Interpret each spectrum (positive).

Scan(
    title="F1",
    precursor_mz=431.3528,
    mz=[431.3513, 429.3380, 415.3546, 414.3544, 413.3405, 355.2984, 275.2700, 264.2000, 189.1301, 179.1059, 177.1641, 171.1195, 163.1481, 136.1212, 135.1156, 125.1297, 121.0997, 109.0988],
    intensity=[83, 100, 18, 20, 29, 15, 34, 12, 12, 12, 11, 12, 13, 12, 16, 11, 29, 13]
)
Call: Tentative composition C28H47O3+. It comes off at 7.2 min.

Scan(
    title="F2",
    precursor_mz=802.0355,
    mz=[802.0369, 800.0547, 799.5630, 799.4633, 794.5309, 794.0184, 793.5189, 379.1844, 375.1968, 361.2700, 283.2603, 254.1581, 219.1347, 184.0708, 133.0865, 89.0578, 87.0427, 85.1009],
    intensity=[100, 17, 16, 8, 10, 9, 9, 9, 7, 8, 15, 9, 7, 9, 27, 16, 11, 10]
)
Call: Fragments with one fitting formula: 85.1009 C6H13+. It comes off at 7.3 min.

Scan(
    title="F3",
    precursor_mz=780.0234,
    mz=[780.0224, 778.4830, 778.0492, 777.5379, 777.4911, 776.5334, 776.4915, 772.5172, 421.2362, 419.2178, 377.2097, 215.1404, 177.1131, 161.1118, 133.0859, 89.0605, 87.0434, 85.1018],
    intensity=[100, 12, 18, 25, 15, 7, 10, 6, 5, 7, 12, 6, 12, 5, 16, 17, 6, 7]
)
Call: Fragments with one fitting formula: 133.0859 C6H13O3+, 87.0434 C4H7O2+. Commonly read as 133.0859 (polyethylene glycol unit), though other structures fit. It comes off at 7.3 min.

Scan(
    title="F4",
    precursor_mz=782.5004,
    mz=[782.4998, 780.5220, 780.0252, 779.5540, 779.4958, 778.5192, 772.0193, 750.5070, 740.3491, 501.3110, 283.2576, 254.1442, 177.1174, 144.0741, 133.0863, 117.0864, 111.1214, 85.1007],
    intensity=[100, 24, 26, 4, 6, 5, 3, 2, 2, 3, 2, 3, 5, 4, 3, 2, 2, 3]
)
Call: Fragments with one fitting formula: 133.0863 C6H13O3+, 85.1007 C6H13+. It comes off at 7.3 min.

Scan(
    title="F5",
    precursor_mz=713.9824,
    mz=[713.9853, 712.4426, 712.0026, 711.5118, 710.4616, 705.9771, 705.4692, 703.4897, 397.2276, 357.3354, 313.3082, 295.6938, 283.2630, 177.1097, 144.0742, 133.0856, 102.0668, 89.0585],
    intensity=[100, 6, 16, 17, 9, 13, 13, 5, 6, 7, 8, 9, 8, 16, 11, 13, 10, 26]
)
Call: Fragments with one fitting formula: 133.0856 C6H13O3+. Commonly read as 133.0856 (polyethylene glycol unit), though other structures fit. It comes off at 7.3 min.

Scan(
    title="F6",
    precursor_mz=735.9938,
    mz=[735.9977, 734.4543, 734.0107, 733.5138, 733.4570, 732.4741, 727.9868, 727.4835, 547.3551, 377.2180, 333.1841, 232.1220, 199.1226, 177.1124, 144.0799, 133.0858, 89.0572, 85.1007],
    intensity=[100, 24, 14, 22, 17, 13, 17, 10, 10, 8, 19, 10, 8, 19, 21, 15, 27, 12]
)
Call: Fragments with one fitting formula: 144.0799 C10H10N+, 133.0858 C6H13O3+, 85.1007 C6H13+. Commonly read as 133.0858 (polyethylene glycol unit), though other structures fit. It comes off at 7.3 min.

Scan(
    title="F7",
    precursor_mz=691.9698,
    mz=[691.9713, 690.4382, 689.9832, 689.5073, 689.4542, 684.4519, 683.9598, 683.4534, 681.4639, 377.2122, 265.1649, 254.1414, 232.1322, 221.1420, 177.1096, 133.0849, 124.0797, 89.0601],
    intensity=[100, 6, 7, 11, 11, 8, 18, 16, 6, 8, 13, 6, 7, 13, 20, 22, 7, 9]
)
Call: Fragments with one fitting formula: 89.0601 C4H9O2+. Commonly read as 89.0601 (polyethylene glycol unit), though other structures fit. It comes off at 7.4 min.

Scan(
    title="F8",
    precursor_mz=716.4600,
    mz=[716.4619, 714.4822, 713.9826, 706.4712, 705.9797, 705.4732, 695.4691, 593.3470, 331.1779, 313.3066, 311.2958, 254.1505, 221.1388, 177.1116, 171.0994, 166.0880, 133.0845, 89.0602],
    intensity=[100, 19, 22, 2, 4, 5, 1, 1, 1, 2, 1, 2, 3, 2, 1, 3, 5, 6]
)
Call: Tentative composition C34H70NO12S+. A better scan would help confirm this. It comes off at 7.4 min.

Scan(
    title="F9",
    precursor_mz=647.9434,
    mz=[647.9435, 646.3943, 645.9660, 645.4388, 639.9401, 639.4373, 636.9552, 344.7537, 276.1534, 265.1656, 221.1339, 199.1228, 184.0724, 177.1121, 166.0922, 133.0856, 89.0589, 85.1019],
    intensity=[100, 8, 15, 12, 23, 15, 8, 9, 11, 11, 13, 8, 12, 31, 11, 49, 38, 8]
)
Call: Fragments with one fitting formula: 133.0856 C6H13O3+, 89.0589 C4H9O2+. Commonly read as 133.0856 (polyethylene glycol unit), 89.0589 (polyethylene glycol unit), though other structures fit. It comes off at 7.4 min.

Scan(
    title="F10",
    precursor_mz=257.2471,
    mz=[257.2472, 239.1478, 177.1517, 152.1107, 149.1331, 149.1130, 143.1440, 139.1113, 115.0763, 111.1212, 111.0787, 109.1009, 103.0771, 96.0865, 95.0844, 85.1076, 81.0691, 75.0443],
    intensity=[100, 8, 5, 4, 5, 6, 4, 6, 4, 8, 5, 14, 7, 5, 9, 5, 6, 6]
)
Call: C16H33O2+; most likely C16H32O2 as [M+H]+. No structure assigned. It comes off at 7.4 min.

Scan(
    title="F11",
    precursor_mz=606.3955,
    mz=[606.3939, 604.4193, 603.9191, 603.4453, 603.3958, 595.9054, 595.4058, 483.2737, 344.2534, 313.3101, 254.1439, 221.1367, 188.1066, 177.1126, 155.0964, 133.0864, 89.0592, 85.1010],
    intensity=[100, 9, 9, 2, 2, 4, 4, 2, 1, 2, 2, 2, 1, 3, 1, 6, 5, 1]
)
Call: Fragments with one fitting formula: 133.0864 C6H13O3+, 89.0592 C4H9O2+, 85.1010 C6H13+. Commonly read as 133.0864 (polyethylene glycol unit), 89.0592 (polyethylene glycol unit), though other structures fit. It comes off at 7.4 min.

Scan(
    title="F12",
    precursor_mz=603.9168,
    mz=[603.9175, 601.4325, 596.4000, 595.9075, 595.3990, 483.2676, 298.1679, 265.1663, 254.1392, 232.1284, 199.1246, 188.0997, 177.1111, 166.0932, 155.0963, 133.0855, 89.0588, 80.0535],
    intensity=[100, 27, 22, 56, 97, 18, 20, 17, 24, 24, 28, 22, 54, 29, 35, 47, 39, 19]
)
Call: Fragments with one fitting formula: 133.0855 C6H13O3+, 89.0588 C4H9O2+. Commonly read as 133.0855 (polyethylene glycol unit), 89.0588 (polyethylene glycol unit), though other structures fit. It comes off at 7.4 min.

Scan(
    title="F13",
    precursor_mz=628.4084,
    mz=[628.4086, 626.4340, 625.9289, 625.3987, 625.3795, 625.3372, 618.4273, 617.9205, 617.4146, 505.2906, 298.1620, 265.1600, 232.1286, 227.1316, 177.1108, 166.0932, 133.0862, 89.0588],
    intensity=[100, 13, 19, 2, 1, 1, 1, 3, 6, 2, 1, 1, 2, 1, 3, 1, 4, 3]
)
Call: Tentative composition C30H62NO10S+. A better scan would help confirm this. It comes off at 7.4 min.

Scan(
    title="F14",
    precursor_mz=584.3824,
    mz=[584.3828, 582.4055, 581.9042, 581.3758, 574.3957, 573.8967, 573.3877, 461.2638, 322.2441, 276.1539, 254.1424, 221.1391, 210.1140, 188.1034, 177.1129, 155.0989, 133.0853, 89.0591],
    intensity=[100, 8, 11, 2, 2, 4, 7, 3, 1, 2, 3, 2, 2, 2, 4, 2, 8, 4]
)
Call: Fragments with one fitting formula: 89.0591 C4H9O2+. Commonly read as 89.0591 (polyethylene glycol unit), though other structures fit. It comes off at 7.5 min.

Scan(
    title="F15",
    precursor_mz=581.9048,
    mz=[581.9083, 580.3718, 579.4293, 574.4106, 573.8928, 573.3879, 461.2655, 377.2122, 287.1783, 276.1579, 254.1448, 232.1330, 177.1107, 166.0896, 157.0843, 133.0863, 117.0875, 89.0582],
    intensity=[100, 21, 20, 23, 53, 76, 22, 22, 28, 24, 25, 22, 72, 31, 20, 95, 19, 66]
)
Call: Fragments with one fitting formula: 133.0863 C6H13O3+. Commonly read as 133.0863 (polyethylene glycol unit), though other structures fit. It comes off at 7.5 min.

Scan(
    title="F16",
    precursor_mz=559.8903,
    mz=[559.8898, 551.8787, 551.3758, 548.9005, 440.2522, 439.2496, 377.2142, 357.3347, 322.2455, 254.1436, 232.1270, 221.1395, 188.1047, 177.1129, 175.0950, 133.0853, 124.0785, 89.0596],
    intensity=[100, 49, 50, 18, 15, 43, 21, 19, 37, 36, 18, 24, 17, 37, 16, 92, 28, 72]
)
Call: Fragments with one fitting formula: 89.0596 C4H9O2+. Commonly read as 89.0596 (polyethylene glycol unit), though other structures fit. It comes off at 7.5 min.

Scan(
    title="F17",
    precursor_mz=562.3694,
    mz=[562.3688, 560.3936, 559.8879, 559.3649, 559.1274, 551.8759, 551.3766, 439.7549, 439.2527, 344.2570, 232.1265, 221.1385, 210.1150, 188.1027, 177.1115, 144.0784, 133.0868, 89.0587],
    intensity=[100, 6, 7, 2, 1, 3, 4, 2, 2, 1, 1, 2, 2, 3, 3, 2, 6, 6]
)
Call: Unknown. It comes off at 7.5 min.

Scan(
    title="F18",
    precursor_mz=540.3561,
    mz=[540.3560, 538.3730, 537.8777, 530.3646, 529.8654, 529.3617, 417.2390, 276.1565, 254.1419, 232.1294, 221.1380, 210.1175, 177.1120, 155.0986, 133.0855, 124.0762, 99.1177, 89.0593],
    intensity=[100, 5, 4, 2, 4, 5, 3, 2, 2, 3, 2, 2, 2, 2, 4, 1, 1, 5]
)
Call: Fragments with one fitting formula: 133.0855 C6H13O3+, 124.0762 C7H10NO+, 89.0593 C4H9O2+. Commonly read as 133.0855 (polyethylene glycol unit), 89.0593 (polyethylene glycol unit), though other structures fit. It comes off at 7.5 min.

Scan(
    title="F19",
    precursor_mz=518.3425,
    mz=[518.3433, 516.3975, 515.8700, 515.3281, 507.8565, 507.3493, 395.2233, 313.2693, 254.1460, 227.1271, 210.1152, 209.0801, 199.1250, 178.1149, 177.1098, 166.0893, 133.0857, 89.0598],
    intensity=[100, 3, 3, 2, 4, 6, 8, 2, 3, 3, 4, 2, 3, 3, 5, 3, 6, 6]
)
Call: Fragments with one fitting formula: 133.0857 C6H13O3+, 89.0598 C4H9O2+. Commonly read as 133.0857 (polyethylene glycol unit), 89.0598 (polyethylene glycol unit), though other structures fit. It comes off at 7.5 min.

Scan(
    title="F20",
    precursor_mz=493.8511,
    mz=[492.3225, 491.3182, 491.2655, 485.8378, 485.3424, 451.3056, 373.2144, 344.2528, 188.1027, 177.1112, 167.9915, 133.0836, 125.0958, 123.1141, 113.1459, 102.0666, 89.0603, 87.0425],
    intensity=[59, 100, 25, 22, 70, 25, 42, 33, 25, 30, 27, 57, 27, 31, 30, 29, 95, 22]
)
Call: Fragments with one fitting formula: 125.0958 C8H13O+. It comes off at 7.5 min.

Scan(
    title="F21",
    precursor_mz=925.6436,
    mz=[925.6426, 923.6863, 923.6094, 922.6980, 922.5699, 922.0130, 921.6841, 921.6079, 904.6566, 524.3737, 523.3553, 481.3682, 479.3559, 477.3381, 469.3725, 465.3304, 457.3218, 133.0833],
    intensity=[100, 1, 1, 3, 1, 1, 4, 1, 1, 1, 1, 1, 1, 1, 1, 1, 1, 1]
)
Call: Tentative composition C46H94NaO16+. This ion alone may not settle the call. It comes off at 7.5 min.

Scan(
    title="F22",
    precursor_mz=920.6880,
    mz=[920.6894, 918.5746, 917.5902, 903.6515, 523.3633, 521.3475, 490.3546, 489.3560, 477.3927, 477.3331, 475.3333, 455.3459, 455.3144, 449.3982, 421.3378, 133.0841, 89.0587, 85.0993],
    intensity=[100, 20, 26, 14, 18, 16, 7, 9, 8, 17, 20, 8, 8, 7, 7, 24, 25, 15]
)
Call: Tentative composition C46H98NO16+. A better scan would help confirm this. It comes off at 7.5 min.

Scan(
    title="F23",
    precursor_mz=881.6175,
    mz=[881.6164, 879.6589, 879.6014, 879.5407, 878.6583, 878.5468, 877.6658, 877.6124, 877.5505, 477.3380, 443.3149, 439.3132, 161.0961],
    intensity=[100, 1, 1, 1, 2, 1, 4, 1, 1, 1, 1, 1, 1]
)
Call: Tentative composition C44H90NaO15+. This ion alone may not settle the call. It comes off at 7.6 min.

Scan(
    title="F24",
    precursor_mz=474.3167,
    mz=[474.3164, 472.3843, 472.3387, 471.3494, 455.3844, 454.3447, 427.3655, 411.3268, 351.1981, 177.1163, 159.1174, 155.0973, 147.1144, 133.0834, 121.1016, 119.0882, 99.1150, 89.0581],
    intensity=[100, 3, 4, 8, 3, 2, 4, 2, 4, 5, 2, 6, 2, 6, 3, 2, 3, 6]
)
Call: Fragments with one fitting formula: 121.1016 C9H13+. It comes off at 7.6 min.

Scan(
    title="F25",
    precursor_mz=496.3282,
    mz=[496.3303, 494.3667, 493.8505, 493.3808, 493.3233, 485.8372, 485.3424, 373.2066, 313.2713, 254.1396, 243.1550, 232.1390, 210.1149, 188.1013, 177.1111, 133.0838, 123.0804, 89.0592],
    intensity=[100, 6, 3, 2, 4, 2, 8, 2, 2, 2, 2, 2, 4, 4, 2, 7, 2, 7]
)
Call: Fragments with one fitting formula: 123.0804 C8H11O+, 89.0592 C4H9O2+. Commonly read as 89.0592 (polyethylene glycol unit), though other structures fit. It comes off at 7.6 min.
